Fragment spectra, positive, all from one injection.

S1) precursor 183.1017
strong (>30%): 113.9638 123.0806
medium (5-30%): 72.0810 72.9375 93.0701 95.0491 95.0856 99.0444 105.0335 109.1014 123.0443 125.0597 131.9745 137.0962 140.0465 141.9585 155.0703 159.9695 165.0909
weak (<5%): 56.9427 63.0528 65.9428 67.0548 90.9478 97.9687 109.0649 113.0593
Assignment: Likely formula C10H14O3 ([M+H]+, ion C10H15O3+). Much of the strong signal is not assigned to this ion. Retention time: 281 s.

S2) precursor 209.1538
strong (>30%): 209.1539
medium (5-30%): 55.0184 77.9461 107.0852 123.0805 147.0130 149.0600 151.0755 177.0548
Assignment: Tentative composition C13H21O2+. Retention time: 295 s.

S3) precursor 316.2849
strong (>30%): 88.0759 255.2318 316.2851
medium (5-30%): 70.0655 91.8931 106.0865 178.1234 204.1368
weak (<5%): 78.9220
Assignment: [M+H]+ of C18H37NO3; probably N,N-bis(2-hydroxyethyl)tetradecanamide, CCCCCCCCCCCCCC(=O)N(CCO)CCO or a near isomer. Class: Fatty Acyls. Retention time: 298 s.
Annotated peaks: m/z 316.2851 C18H38NO3+ (precursor); m/z 255.2318 C16H31O2+ (loss of C2H7NO); m/z 106.0865 C4H12NO2+; m/z 88.0759 C4H10NO+; m/z 70.0655 C4H8N+
Chance of each structure for C18H37NO3 [M+H]+: 0.71 N,N-bis(2-hydroxyethyl)tetradecanamide, CCCCCCCCCCCCCC(=O)N(CCO)CCO; 0.29 something else

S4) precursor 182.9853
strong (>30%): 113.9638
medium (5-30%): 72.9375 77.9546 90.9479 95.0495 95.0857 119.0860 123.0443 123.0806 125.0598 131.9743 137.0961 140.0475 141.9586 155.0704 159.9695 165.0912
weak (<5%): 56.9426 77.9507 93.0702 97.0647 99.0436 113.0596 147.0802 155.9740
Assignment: Likely iron adduct ion: FeC5H7N2O2+. A better scan would help confirm this. Retention time: 301 s.

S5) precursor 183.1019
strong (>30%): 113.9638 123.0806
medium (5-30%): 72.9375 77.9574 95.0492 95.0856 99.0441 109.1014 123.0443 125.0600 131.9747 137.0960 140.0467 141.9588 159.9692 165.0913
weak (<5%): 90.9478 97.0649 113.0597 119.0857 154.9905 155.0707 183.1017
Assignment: Likely formula C10H14O3 ([M+H]+, ion C10H15O3+). Much of the strong signal is not assigned to this ion. Retention time: 313 s.

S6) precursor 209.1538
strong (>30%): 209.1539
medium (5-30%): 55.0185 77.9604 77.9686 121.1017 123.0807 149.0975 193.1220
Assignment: Likely formula C13H20O2 ([M+H]+, ion C13H21O2+). Retention time: 316 s.
Annotated peaks: m/z 209.1539 C13H21O2+ (precursor); m/z 193.1220 C12H17O2+ (loss of CH4); m/z 123.0807 C8H11O+ (loss of C5H10O); m/z 121.1017 C9H13+ (loss of C4H8O2); m/z 55.0185 C3H3O+ (loss of C10H18O)
Chance of each structure for C13H20O2 [M+H]+: 0.11 4,6,10,12-Tridecatetraene-2,8-diol, C=CC=CCC(O)C=CC=CCC(C)O; 0.05 CC1=C(C(=O)CC(C)O)C(C)(C)CC=C1; 0.05 2,6-dimethoxy-1-methyl-1,2,3,4,5,8-hexahydronaphthalene, COC1=CCC2=C(CCC(OC)C2C)C1; 0.79 something else

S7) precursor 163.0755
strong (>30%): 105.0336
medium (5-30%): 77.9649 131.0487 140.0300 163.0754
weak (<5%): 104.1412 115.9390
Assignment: Likely formula C10H10O2 ([M+H]+, ion C10H11O2+). Retention time: 329 s.
Annotated peaks: m/z 163.0754 C10H11O2+ (precursor); m/z 131.0487 C9H7O+ (loss of CH4O); m/z 105.0336 C7H5O+ (loss of C3H6O)
Chance of each structure for C10H10O2 [M+H]+: 0.38 [6-(2-methoxyethenyl)cyclohexa-2,4-dien-1-ylidene]methanone, COC=CC1C=CC=CC1=C=O; 0.15 1-(7-methoxycyclohepta-1,3,4,6-tetraen-1-yl)ethanone, COC1=CC=C=CC=C1C(C)=O; 0.11 Benzoylacetone, CC(=O)CC(=O)c1ccccc1; 0.11 Allyl benzoate, C=CCOC(=O)c1ccccc1; 0.25 something else

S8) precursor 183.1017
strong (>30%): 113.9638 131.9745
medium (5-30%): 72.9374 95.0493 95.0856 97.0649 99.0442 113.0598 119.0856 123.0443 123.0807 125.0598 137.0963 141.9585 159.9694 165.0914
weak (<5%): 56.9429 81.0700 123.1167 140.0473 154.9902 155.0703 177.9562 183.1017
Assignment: Likely formula C10H14O3 ([M+H]+, ion C10H15O3+). Much of the strong signal is not assigned to this ion. Retention time: 337 s.

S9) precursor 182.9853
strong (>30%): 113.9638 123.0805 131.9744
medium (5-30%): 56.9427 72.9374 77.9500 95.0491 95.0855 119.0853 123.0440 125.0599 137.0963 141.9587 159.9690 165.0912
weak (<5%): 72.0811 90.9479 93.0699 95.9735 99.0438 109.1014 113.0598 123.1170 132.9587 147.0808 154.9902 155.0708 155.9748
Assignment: Reads as inorganic or metal-containing ion. A better scan would help confirm this. Retention time: 347 s.

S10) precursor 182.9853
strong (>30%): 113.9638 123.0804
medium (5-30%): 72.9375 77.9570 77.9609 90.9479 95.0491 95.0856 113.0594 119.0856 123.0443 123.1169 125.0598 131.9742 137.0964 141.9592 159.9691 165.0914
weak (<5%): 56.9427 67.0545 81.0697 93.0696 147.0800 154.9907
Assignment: Reads as inorganic or metal-containing ion. A better scan would help confirm this. Retention time: 393 s.

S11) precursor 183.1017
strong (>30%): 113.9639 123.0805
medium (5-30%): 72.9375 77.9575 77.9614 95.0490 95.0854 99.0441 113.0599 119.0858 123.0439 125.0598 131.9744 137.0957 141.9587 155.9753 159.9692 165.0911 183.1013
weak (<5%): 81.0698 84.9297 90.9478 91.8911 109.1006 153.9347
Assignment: Likely formula C10H14O3 ([M+H]+, ion C10H15O3+). Much of the strong signal is not assigned to this ion. Retention time: 401 s.

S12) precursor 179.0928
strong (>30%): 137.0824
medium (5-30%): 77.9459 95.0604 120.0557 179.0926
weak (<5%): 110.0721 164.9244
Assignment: Likely formula C8H10N4O ([M+H]+, ion C8H11N4O+). Retention time: 456 s.
Annotated peaks: m/z 179.0926 C8H11N4O+ (precursor); m/z 137.0824 C6H9N4+ (loss of C2H2O); m/z 120.0557 C6H6N3+ (loss of C2H5NO); m/z 110.0721 C5H8N3+ (loss of C3H3NO); m/z 95.0604 C5H7N2+ (loss of C3H4N2O)

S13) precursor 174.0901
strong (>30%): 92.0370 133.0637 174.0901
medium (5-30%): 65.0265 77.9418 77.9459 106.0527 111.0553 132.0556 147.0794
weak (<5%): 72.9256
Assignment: Low-mass fragments fit 132.0556 C7H6N3+. No confident formula. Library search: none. Retention time: 465 s.

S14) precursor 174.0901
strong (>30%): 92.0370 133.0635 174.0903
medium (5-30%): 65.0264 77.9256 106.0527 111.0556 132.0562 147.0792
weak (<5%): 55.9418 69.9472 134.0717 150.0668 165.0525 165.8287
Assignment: Neutral losses: HCN to 147.0792. Low-mass fragments fit 134.0717 C7H8N3+, 132.0562 C7H6N3+. No confident formula. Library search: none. Retention time: 511 s.

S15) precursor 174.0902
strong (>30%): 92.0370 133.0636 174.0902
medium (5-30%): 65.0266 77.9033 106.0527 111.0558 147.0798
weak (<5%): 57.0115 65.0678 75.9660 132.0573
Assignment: Neutral losses: HCN to 147.0798. No confident formula. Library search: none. Retention time: 557 s.

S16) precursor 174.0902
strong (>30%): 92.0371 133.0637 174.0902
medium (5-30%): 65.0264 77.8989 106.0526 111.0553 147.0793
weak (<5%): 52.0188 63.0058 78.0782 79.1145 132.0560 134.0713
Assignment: Neutral losses: HCN to 147.0793. Low-mass fragments fit 134.0713 C7H8N3+, 132.0560 C7H6N3+. No confident formula. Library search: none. Retention time: 602 s.

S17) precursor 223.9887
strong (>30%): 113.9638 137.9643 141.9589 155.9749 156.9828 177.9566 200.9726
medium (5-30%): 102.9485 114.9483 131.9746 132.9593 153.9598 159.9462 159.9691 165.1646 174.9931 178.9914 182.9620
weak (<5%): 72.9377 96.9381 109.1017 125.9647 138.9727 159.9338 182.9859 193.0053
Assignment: Reads as inorganic or metal-containing ion. Retention time: 613 s.

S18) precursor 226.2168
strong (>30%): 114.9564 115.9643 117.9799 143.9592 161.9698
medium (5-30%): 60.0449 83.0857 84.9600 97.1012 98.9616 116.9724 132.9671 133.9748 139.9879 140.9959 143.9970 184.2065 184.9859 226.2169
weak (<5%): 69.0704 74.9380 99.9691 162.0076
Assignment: Tentative composition C14H28NO+. The call may need more than this one scan. Much of the strong signal is not assigned to this ion. Retention time: 614 s.

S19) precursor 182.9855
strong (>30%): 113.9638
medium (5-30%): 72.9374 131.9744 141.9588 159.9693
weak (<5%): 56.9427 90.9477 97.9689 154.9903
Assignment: Reads as inorganic or metal-containing ion. Retention time: 615 s.

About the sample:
Instrument: Q Exactive
Study design: Skin swabs from palms, back of hand and forehead were compared between people working in a pharmacy and people in a controlled environment. The study looks at possible drug contamination on skin.
Run type: blank
Study: Pharm vs Control Skin study
Tags: Skin, Metabolomics, Drugs
Repository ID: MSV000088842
